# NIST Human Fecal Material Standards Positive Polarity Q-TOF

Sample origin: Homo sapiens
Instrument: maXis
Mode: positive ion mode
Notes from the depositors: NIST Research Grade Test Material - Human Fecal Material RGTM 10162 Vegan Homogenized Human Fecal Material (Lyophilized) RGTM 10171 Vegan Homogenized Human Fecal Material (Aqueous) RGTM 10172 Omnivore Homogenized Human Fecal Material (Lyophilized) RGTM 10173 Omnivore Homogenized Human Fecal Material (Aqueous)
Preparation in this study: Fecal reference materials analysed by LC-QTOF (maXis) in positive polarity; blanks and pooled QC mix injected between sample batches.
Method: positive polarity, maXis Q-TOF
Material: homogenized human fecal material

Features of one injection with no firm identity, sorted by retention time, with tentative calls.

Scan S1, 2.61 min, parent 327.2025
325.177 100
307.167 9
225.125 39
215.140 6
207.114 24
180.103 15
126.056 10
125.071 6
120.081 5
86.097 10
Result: Tentative composition C14H31O8+. A better scan would help confirm this. Much of the strong signal is not assigned to this ion.

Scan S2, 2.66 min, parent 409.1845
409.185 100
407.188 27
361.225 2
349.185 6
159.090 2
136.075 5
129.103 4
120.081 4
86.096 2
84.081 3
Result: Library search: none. No formula scored well. Fragments with one fitting formula: 86.096 C5H12N+, 84.081 C5H10N+.

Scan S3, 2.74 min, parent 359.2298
229.157 23 C11H21N2O3+
214.110 19 C10H16NO4+
200.141 100 C9H18N3O2+
183.113 40 C9H15N2O2+
155.119 89 C8H15N2O+
141.103 55 C7H13N2O+
132.102 16 C6H14NO2+
129.104 24 C6H13N2O+
120.081 20 C8H10N+
86.096 69 C5H12N+
Result: [M+H]+ of C16H30N4O5; a weak lead is Asn-Ile-Leu, CCC(C)C(NC(=O)C(N)CC(N)=O)C(=O)NC(CC(C)C)C(=O)O or something close to it. Likely class: Polypeptides.
